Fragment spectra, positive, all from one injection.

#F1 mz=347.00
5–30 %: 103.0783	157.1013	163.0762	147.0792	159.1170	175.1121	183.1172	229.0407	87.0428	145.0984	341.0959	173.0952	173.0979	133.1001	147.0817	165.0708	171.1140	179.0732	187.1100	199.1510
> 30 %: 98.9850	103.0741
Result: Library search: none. No formula scored well. Observed at 532 s.

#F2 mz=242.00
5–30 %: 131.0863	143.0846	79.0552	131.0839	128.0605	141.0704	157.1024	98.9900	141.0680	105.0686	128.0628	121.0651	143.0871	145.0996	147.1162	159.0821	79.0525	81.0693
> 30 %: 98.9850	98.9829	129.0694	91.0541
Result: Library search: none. No formula scored well. Observed at 531 s.

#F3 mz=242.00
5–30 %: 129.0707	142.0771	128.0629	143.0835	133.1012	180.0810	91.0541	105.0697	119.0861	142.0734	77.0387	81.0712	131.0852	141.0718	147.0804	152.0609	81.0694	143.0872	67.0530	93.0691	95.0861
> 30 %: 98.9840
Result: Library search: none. No formula scored well. Observed at 532 s.

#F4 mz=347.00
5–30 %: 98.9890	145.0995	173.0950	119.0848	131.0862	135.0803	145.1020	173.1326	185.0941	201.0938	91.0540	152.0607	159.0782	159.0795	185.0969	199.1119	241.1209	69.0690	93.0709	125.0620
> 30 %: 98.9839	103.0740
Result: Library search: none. No formula scored well. By mass alone: 135.0803 C9H11O+, 91.0540 C7H7+. Observed at 532 s.

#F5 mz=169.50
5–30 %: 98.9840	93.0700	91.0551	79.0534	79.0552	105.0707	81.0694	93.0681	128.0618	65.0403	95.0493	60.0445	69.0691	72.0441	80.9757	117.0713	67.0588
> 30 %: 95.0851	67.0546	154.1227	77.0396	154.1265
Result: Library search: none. No formula scored well. Observed at 532 s.

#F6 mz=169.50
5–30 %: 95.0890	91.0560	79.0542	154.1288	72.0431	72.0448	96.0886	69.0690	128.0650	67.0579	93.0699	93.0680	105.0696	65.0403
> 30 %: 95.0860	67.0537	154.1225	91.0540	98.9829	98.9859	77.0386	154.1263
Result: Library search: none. No formula scored well. Observed at 532 s.

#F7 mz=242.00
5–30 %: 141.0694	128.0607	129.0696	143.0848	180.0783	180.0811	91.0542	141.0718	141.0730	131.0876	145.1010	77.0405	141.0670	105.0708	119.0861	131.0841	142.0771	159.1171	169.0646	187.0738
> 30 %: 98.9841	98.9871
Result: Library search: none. No formula scored well. Observed at 532 s.

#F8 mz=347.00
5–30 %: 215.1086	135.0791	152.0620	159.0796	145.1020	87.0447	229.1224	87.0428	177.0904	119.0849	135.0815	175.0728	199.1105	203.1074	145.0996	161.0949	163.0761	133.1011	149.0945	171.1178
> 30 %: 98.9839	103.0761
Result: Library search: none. No formula scored well. Observed at 531 s.

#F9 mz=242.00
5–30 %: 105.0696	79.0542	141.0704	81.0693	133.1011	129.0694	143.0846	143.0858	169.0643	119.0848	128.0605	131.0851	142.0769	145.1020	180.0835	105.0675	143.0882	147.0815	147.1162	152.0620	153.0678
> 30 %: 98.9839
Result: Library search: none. No formula scored well. Observed at 531 s.

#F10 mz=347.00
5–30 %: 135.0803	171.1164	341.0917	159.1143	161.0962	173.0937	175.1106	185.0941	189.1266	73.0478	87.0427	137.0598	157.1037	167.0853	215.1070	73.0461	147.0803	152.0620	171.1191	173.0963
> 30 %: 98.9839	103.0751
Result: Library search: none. No formula scored well. By mass alone: 137.0598 C8H9O2+, 135.0803 C9H11O+, 103.0751 C5H11O2+. Observed at 531 s.

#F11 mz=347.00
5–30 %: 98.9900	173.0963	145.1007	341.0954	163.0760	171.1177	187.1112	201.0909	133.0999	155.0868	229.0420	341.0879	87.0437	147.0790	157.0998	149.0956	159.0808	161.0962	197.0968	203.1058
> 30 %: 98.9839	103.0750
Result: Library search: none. No formula scored well. By mass alone: 103.0750 C5H11O2+, 87.0437 C4H7O2+. Observed at 531 s.

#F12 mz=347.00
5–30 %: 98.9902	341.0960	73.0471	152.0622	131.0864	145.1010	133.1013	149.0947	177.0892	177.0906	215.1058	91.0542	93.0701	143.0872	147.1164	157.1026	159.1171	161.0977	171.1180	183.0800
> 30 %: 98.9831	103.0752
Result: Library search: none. No formula scored well. By mass alone: 103.0752 C5H11O2+, 93.0701 C7H9+, 91.0542 C7H7+. Observed at 532 s.

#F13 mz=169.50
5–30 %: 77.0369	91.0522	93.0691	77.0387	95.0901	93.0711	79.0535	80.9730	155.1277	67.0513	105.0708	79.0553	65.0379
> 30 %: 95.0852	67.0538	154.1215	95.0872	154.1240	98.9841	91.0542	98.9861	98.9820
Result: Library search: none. No formula scored well. Observed at 532 s.

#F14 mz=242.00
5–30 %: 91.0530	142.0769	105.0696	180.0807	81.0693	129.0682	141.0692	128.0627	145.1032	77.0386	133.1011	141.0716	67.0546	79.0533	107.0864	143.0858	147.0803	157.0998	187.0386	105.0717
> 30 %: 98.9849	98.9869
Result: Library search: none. No formula scored well. Observed at 532 s.

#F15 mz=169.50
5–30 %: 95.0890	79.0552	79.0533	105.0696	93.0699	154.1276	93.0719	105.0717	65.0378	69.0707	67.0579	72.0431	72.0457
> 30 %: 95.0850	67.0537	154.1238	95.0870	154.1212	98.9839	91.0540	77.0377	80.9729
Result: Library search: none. No formula scored well. Observed at 533 s.

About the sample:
Species named by the depositors: Water
Method: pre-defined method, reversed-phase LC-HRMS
Material: drinking water passive sampler extract
Repository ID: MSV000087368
